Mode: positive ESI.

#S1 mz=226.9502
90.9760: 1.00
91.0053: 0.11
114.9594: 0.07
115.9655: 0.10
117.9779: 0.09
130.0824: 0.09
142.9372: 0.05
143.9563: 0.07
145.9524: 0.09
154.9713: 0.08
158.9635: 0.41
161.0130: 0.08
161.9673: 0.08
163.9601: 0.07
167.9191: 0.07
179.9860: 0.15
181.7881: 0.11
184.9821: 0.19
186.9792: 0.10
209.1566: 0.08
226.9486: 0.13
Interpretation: Likely inorganic or metal-containing ion. Retention time: 9.7 min.

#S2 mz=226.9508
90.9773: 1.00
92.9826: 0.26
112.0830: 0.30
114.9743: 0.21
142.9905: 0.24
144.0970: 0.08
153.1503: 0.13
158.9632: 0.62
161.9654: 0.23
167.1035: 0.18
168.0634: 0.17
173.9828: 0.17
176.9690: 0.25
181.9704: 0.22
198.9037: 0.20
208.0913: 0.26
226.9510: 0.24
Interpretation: Probably not a sample metabolite as such: salt cluster ion, C3H3O6Na4+. This scan alone may not settle the call. Retention time: 9.5 min.

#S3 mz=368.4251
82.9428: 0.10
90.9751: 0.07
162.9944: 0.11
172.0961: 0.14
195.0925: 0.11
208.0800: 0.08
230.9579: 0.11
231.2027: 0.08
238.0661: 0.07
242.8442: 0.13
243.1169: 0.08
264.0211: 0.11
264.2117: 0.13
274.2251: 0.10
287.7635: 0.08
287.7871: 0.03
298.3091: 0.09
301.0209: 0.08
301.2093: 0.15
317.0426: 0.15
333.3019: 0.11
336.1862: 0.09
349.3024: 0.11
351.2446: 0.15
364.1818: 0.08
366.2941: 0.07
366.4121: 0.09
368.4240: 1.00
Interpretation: Tentative composition C25H54N+. Much of the strong signal is not assigned to this ion. Retention time: 9.6 min.

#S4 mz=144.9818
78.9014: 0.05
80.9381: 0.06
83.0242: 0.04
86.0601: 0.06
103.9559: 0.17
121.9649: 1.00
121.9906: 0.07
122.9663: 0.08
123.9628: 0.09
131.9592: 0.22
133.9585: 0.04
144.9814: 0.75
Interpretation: Likely inorganic or metal-containing ion. Retention time: 9.5 min.

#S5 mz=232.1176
87.0417: 0.12
96.9204: 0.13
130.0822: 0.13
132.1034: 0.14
136.0997: 0.07
158.0824: 0.10 C7H12NO3+
172.0962: 1.00 C8H14NO3+
174.0717: 0.07
175.9362: 0.07
184.8859: 0.11
185.8901: 0.07
189.1131: 0.09 C9H17O4+
192.0826: 0.07
202.8960: 0.09
216.1219: 0.10
Interpretation: Tentative composition C10H18NO5+. Retention time: 9.5 min.

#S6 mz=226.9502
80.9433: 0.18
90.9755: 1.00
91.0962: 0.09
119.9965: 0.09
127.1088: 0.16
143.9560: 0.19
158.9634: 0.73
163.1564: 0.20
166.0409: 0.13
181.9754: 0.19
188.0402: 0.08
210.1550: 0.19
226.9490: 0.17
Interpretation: Likely inorganic or metal-containing ion. Retention time: 9.5 min.

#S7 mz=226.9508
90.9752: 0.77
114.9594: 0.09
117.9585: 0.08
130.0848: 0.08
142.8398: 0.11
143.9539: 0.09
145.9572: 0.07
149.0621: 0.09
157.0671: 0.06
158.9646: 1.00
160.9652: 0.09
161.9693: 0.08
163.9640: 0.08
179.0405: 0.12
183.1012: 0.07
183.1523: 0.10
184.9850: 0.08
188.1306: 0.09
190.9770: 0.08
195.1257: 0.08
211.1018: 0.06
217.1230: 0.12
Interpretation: Probably not a sample metabolite as such: salt cluster ion, C3H3O6Na4+. This scan alone may not settle the call. Retention time: 9.6 min.

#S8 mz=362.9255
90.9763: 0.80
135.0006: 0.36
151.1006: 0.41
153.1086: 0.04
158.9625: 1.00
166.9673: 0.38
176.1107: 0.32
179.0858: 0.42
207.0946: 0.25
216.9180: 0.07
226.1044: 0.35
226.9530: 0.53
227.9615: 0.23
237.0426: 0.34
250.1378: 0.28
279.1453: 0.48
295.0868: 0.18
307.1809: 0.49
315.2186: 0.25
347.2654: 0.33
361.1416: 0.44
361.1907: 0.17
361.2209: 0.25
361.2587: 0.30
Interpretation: Likely inorganic or metal-containing ion. This scan alone may not settle the call. Retention time: 9.6 min.

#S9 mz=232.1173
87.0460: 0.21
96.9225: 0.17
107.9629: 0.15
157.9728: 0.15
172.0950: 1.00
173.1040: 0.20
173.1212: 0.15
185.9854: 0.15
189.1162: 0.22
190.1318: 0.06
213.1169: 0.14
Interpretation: Tentative composition C10H18NO5+. This ion alone may not settle the call. Much of the strong signal is not assigned to this ion. Retention time: 9.8 min.

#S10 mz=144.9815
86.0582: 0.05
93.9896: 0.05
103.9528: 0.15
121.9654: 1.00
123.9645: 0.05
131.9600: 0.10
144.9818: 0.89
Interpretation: Likely inorganic or metal-containing ion. Retention time: 9.5 min.

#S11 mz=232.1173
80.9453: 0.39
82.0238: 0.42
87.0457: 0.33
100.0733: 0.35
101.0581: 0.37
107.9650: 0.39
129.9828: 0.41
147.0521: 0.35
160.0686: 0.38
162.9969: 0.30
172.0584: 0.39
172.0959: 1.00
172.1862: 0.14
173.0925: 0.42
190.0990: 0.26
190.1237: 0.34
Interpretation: Tentative composition C10H18NO5+. This scan alone may not settle the call. Retention time: 9.6 min.

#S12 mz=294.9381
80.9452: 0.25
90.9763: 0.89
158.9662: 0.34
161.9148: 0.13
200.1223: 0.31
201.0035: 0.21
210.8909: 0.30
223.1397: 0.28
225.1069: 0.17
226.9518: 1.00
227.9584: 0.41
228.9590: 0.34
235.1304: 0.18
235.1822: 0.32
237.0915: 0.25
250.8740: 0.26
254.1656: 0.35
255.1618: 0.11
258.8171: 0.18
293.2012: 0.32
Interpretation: Likely inorganic or metal-containing ion. This scan alone may not settle the call. Retention time: 9.8 min.

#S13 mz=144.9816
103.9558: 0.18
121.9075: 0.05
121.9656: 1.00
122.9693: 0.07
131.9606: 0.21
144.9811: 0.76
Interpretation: Likely inorganic or metal-containing ion. Retention time: 9.6 min.

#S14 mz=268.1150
85.0635: 0.19 C5H9O+
87.0422: 0.09
100.0712: 0.13
101.0586: 0.49 C5H9O2+
148.9796: 0.11
151.0052: 0.11
172.0949: 0.36 C6H15NNaO3+
173.0976: 0.09
178.0735: 0.16
184.8862: 0.05
186.1106: 0.94
186.1751: 0.17
187.1094: 0.10
188.1183: 0.15
199.1056: 0.08
201.0204: 0.09
208.0871: 0.12
211.1450: 0.05
212.0907: 0.11
226.1192: 0.09
241.1029: 0.15 C10H18NaO5+
249.1357: 0.10
268.1140: 1.00 precursor
Interpretation: Ion C11H19NNaO5+, likely [M+Na]+ of C11H19NO5; structure open. Likely class: Carboxylic acids and derivatives. This scan alone may not settle the call. Retention time: 9.8 min.
Possible structures for C11H19NO5 [M+Na]+ (probability): CCC(=O)OCCN(CCOC(C)=O)C(C)=O (in silico) (10%) | 2-[formyl(2-propanoyloxyethyl)amino]ethyl propanoate, CCC(=O)OCCN(C=O)CCOC(=O)CC (8%) | not listed (82%)

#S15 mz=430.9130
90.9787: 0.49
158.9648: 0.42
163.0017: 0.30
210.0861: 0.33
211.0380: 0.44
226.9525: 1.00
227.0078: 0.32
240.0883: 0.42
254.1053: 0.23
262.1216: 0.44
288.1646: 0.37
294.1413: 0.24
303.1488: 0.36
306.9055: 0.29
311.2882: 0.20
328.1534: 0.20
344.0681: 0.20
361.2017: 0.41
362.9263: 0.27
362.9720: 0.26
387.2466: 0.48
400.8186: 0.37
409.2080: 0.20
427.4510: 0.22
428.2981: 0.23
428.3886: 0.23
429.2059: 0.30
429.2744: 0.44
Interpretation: Likely inorganic or metal-containing ion. This scan alone may not settle the call. Retention time: 9.8 min.

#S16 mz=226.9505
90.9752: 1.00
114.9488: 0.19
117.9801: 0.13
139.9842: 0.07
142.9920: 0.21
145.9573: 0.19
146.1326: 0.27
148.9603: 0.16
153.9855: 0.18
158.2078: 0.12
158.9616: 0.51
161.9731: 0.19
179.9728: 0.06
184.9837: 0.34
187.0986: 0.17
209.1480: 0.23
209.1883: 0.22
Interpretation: Probably not a sample metabolite as such: salt cluster ion, C3H3O6Na4+. This scan alone may not settle the call. Retention time: 9.6 min.

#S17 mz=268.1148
85.0636: 0.22 C5H9O+
100.0752: 0.30 C5H10NO+
101.0623: 0.22
112.0473: 0.18
117.0964: 0.28
151.0370: 0.18 C6H8NaO3+
163.1136: 0.22
171.0844: 0.25
172.0959: 0.63 C8H14NO3+
172.1235: 0.24
173.0909: 0.11
179.1390: 0.33
186.1138: 1.00 C9H16NO3+
187.1203: 0.24
198.8869: 0.21
199.1281: 0.18
200.1280: 0.20 C10H18NO3+
208.0971: 0.16 C11H14NO3+
212.1139: 0.15
226.2538: 0.17
252.1730: 0.09
268.1147: 0.88 precursor
Interpretation: Ion C11H19NNaO5+, likely [M+Na]+ of C11H19NO5; structure open. Likely class: Carboxylic acids and derivatives. This scan alone may not settle the call. Retention time: 9.8 min.
Possible structures for C11H19NO5 [M+Na]+ (probability): CCC(=O)OCCN(CCOC(C)=O)C(C)=O (in silico) (10%) | 2-[formyl(2-propanoyloxyethyl)amino]ethyl propanoate, CCC(=O)OCCN(C=O)CCOC(=O)CC (8%) | not listed (82%)

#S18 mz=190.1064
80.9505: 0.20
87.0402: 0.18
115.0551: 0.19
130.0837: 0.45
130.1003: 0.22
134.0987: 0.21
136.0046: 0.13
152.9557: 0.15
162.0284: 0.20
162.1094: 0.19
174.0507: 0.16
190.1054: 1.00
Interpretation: Tentative composition C8H16NO4+. This scan alone may not settle the call. Much of the strong signal is not assigned to this ion. Retention time: 9.5 min.

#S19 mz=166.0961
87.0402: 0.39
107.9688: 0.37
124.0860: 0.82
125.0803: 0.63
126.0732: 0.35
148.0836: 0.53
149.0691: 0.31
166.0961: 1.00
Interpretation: Tentative composition C8H12N3O+. This scan alone may not settle the call. Retention time: 9.5 min.

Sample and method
Source: Homo sapiens
Acquired on: maXis
Sample: treatment: personal products before study; clinical group: healthy; time: week 0; method: C18 positive ESI, maXis Q-TOF; material: skin swab, Foot
Data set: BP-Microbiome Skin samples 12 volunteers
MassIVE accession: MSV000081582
